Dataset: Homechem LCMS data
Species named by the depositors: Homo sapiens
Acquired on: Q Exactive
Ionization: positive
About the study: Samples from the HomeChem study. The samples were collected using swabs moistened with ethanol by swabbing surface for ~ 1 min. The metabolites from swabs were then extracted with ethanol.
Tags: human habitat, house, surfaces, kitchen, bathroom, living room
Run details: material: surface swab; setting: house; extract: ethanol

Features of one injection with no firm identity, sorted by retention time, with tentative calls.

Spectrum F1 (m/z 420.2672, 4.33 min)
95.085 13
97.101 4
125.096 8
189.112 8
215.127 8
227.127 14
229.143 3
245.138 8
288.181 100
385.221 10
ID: Fragments with one fitting formula: 125.096 C8H13O+, 95.085 C7H11+. No formula scored well. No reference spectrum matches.

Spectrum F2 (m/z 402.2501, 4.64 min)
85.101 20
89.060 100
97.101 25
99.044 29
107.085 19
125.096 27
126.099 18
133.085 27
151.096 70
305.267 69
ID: Fragments with one fitting formula: 151.096 C6H15O4+, 133.085 C6H13O3+, 125.096 C8H13O+, 107.085 C8H11+, 99.044 C5H7O2+, 97.101 C7H13+, 89.060 C4H9O2+, 85.101 C6H13+. No formula scored well. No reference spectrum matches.

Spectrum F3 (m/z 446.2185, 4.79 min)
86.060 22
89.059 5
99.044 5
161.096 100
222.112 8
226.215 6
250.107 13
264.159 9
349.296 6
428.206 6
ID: Fragments with one fitting formula: 99.044 C5H7O2+, 86.060 C4H8NO+. No formula scored well. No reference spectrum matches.

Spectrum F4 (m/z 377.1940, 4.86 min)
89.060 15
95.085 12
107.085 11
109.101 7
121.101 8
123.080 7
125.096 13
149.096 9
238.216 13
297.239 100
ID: Ion formula probably C19H30NaO6+. Another ion of the same compound would help confirm this. Much of the strong signal is not assigned to this ion.

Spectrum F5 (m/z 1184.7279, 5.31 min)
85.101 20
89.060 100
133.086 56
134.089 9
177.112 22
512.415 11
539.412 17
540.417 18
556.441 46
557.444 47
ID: Fragments with one fitting formula: 133.086 C6H13O3+, 89.060 C4H9O2+, 85.101 C6H13+. No formula scored well. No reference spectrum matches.

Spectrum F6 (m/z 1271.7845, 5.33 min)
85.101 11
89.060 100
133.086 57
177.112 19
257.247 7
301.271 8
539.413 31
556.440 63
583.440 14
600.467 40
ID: Fragments with one fitting formula: 133.086 C6H13O3+, 89.060 C4H9O2+, 85.101 C6H13+. No formula scored well. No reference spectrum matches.

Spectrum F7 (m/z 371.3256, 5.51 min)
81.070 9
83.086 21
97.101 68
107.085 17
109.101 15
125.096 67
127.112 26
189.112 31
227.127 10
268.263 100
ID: Ion formula probably C21H43N2O3+. This scan alone may not settle the call.
Peak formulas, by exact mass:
81.070 = C6H9+
83.086 = C6H11+
97.101 = C7H13+
107.085 = C8H11+
109.101 = C8H13+
125.096 = C8H13O+
127.112 = C8H15O+
268.263 = C17H34NO+

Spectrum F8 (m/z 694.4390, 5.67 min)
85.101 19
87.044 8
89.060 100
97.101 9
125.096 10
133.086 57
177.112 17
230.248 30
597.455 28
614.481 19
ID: Ion formula probably C31H68NO13S+.
Peak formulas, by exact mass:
85.101 = C6H13+
87.044 = C4H7O2+
89.060 = C4H9O2+
97.101 = C7H13+
125.096 = C8H13O+
133.086 = C6H13O3+
177.112 = C8H17O4+
230.248 = C14H32NO+
597.455 = C31H65O10+ (H3NO3S lost)

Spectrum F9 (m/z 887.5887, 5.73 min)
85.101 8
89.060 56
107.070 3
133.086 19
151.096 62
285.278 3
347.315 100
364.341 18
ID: Fragments with one fitting formula: 151.096 C6H15O4+, 133.086 C6H13O3+, 89.060 C4H9O2+, 85.101 C6H13+. No formula scored well. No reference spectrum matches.

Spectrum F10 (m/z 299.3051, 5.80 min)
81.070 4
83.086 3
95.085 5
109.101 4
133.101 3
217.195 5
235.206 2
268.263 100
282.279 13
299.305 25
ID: Tentatively N-[3-(methylamino)propyl]tetradecanamide, CCCCCCCCCCCCCC(=O)NCCCNC or a related isomer (C18H38N2O, [M+H]+).
Peak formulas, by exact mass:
81.070 = C6H9+
95.085 = C7H11+
268.263 = C17H34NO+ (CH5N lost)
282.279 = C18H36NO+ (NH3 lost)
299.305 = C18H39N2O+ (precursor)
Chance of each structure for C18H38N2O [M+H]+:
0.38 N-[3-(methylamino)propyl]tetradecanamide, CCCCCCCCCCCCCC(=O)NCCCNC
0.62 something else

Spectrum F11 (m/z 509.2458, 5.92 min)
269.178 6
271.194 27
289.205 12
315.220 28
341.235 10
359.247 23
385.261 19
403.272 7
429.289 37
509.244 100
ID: Losses from the precursor: SO3 to 429.289. Candidate ion formulas, none certain: C21H41N4O6S2+, score 0.09. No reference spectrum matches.

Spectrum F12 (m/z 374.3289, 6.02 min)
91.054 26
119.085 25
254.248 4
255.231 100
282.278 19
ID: Fragments with one fitting formula: 119.085 C9H11+, 91.054 C7H7+. No formula scored well. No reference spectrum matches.

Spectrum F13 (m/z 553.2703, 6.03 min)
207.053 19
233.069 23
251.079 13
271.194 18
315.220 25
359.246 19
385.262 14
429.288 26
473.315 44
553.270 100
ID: Losses from the precursor: SO3 to 473.315. No formula scored well. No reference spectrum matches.

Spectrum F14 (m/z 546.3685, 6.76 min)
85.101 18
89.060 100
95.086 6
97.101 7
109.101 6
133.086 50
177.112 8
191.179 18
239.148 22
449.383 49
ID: Likely formula C25H52O9S ([M+NH4]+, ion C25H56NO9S+).
Peak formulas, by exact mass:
85.101 = C6H13+
89.060 = C4H9O2+
95.086 = C7H11+
97.101 = C7H13+
109.101 = C8H13+
133.086 = C6H13O3+
177.112 = C8H17O4+
191.179 = C14H23+
239.148 = C10H23O6+
449.383 = C25H53O6+ (H3NO3S lost)
Chance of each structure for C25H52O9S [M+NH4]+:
0.47 CCCCCCCCCCCCCCCOCCOCCOCCOCCOCCOS(=O)(=O)O
0.53 something else

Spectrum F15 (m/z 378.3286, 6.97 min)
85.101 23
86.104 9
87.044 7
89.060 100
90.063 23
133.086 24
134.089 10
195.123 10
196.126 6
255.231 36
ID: Tentatively 2-[2-[2-(2-tridecoxyethoxy)ethoxy]ethoxy]ethanol, CCCCCCCCCCCCCOCCOCCOCCOCCO or a related isomer (C21H44O5, [M+H]+). Class: Organooxygen compounds. The selected precursor is its M+1 isotope peak.

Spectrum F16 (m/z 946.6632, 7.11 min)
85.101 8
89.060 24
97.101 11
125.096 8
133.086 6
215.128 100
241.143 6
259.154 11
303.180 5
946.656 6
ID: Fragments with one fitting formula: 133.086 C6H13O3+, 125.096 C8H13O+, 97.101 C7H13+, 89.060 C4H9O2+, 85.101 C6H13+. No formula scored well. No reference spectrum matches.

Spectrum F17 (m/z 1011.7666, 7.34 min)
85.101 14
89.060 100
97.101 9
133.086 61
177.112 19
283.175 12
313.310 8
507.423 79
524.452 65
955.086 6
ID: Fragments with one fitting formula: 133.086 C6H13O3+, 97.101 C7H13+, 89.060 C4H9O2+, 85.101 C6H13+. No formula scored well. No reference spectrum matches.

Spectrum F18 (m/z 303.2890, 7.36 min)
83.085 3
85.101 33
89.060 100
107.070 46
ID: Tentatively 2-(2-tetradecoxyethoxy)ethanol, CCCCCCCCCCCCCCOCCOCCO or a related isomer (C18H38O3, [M+H]+). Class: Organooxygen compounds.
Peak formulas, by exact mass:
85.101 = C6H13+
107.070 = C4H11O3+
Chance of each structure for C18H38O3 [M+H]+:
0.52 2-(2-tetradecoxyethoxy)ethanol, CCCCCCCCCCCCCCOCCOCCO
0.06 1-[2-(2-hexoxyethoxy)ethoxy]octane, CCCCCCCCOCCOCCOCCCCCC
0.05 2-methoxy-3-tetradecoxypropan-1-ol, CCCCCCCCCCCCCCOCC(CO)OC
0.37 something else

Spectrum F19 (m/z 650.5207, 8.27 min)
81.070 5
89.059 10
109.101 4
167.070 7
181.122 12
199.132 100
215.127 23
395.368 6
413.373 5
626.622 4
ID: Fragments with one fitting formula: 89.059 C4H9O2+, 81.070 C6H9+. No formula scored well. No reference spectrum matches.

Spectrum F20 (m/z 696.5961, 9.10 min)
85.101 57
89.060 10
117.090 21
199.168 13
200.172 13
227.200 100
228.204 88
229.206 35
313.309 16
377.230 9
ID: Likely formula C38H78O9 ([M+NH4]+, ion C38H82NO9+). This scan alone may not settle the call.
Peak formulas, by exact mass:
85.101 = C6H13+
117.090 = C6H13O2+
199.168 = C12H23O2+
227.200 = C14H27O2+
313.309 = C20H41O2+
Chance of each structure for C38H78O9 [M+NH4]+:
0.15 CCCCCCCCCCCCCCOCC(C)OCC(C)OCC(C)OCC(C)OCC(C)OCC(C)OCC(C)OCC(C)O (in silico)
0.85 something else
